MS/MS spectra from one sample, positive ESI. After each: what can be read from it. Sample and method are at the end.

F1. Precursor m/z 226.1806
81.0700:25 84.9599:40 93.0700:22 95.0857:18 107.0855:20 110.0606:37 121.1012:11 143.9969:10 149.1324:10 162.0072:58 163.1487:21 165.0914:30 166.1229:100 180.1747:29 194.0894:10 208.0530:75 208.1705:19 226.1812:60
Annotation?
Low-mass fragments fit 166.1229 C10H16NO+, 163.1487 C12H19+, 121.1012 C9H13+, 110.0606 C6H8NO+, 107.0855 C8H11+, 95.0857 C7H11+, 93.0700 C7H9+, 81.0700 C6H9+. Formula: undetermined. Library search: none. RT 7.4 min.

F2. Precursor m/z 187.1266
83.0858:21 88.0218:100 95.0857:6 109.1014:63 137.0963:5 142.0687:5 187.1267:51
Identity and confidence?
Low-mass fragments fit 109.1014 C8H13+, 95.0857 C7H11+, 83.0858 C6H11+. Formula: undetermined. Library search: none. RT 7.3 min.

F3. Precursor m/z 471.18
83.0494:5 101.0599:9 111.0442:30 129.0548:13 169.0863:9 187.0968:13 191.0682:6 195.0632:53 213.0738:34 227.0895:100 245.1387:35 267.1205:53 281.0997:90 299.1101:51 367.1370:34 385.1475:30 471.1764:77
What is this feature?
Low-mass fragments fit 169.0863 C9H13O3+, 129.0548 C6H9O3+, 111.0442 C6H7O2+, 101.0599 C5H9O2+. Formula: undetermined. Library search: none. RT 7.2 min.

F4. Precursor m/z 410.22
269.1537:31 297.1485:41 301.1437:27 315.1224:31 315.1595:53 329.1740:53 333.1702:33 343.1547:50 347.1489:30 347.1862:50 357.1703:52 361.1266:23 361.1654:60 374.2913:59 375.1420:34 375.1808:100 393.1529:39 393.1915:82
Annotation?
Formula: undetermined. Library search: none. RT 7.4 min.

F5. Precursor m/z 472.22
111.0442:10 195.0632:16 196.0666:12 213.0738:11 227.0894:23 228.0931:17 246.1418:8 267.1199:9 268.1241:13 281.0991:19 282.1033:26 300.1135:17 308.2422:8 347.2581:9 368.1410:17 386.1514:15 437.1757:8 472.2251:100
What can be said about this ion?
Low-mass fragments fit 111.0442 C6H7O2+. Formula: undetermined. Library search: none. RT 7.2 min.

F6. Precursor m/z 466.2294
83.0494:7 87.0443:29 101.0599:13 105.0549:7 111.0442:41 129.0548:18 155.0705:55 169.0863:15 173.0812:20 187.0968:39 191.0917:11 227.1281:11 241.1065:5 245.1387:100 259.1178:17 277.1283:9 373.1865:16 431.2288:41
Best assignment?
Low-mass fragments fit 173.0812 C8H13O4+, 169.0863 C9H13O3+, 155.0705 C8H11O3+, 129.0548 C6H9O3+, 111.0442 C6H7O2+, 101.0599 C5H9O2+, 87.0443 C4H7O2+, 83.0494 C5H7O+. Formula: undetermined. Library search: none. RT 7.2 min.

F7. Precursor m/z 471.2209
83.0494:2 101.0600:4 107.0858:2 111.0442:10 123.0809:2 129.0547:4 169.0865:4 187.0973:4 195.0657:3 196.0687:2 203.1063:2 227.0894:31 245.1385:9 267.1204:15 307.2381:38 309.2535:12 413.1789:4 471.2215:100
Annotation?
Low-mass fragments fit 169.0865 C9H13O3+, 129.0547 C6H9O3+, 111.0442 C6H7O2+, 107.0858 C8H11+, 101.0600 C5H9O2+, 83.0494 C5H7O+. Formula: undetermined. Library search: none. RT 7.4 min.

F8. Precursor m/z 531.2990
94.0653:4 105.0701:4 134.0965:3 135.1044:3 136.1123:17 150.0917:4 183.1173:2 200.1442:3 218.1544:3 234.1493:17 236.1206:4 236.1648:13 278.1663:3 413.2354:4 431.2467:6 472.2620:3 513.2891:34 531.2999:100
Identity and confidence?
Low-mass fragments fit 150.0917 C9H12NO+, 136.1123 C9H14N+, 134.0965 C9H12N+, 105.0701 C8H9+, 94.0653 C6H8N+. Formula: undetermined. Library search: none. RT 7.3 min.

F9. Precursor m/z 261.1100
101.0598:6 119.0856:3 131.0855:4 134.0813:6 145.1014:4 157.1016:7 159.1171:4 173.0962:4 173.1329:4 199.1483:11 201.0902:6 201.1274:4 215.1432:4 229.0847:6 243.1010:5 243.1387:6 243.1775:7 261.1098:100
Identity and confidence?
Low-mass fragments fit 159.1171 C12H15+, 145.1014 C11H13+, 134.0813 C5H12NO3+, 131.0855 C10H11+, 119.0856 C9H11+, 101.0598 C5H9O2+. Formula: undetermined. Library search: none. RT 7.3 min.

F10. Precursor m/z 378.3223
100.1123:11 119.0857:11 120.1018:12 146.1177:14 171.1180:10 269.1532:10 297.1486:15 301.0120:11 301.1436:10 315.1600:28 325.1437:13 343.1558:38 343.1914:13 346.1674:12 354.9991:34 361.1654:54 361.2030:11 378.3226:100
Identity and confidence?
Low-mass fragments fit 146.1177 C7H16NO2+, 120.1018 C5H14NO2+, 119.0857 C9H11+, 100.1123 C6H14N+. Formula: undetermined. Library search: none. RT 7.3 min.

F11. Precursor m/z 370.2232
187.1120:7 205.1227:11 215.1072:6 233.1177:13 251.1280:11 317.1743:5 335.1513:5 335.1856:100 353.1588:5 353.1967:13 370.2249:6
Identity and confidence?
Formula: undetermined. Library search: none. RT 7.4 min.

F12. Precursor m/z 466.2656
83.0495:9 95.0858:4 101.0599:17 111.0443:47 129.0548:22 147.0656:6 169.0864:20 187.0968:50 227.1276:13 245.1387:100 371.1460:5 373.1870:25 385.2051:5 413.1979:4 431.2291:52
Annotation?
Low-mass fragments fit 169.0864 C9H13O3+, 147.0656 C6H11O4+, 129.0548 C6H9O3+, 111.0443 C6H7O2+, 101.0599 C5H9O2+, 83.0495 C5H7O+. Formula: undetermined. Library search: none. RT 7.3 min.

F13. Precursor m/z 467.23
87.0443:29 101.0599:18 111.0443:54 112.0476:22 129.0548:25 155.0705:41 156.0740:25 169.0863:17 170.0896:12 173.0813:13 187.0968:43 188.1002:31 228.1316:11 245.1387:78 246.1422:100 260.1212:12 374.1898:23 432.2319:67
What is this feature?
Low-mass fragments fit 173.0813 C8H13O4+, 169.0863 C9H13O3+, 155.0705 C8H11O3+, 129.0548 C6H9O3+, 111.0443 C6H7O2+, 101.0599 C5H9O2+, 87.0443 C4H7O2+. Formula: undetermined. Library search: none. RT 7.2 min.

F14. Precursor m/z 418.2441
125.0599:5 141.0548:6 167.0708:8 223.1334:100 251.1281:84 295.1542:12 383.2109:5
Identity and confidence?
Low-mass fragments fit 167.0708 C9H11O3+, 141.0548 C7H9O3+, 125.0599 C7H9O2+. Formula: undetermined. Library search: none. RT 7.4 min.

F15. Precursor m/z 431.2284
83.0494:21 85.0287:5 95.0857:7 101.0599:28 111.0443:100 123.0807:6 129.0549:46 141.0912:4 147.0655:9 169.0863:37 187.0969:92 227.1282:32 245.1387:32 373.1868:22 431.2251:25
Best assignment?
Low-mass fragments fit 169.0863 C9H13O3+, 147.0655 C6H11O4+, 129.0549 C6H9O3+, 123.0807 C8H11O+, 111.0443 C6H7O2+, 101.0599 C5H9O2+, 95.0857 C7H11+, 83.0494 C5H7O+. Formula: undetermined. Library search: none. RT 7.2 min.

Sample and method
Source given for the study: environmental samples
MS platform: Q Exactive
Sample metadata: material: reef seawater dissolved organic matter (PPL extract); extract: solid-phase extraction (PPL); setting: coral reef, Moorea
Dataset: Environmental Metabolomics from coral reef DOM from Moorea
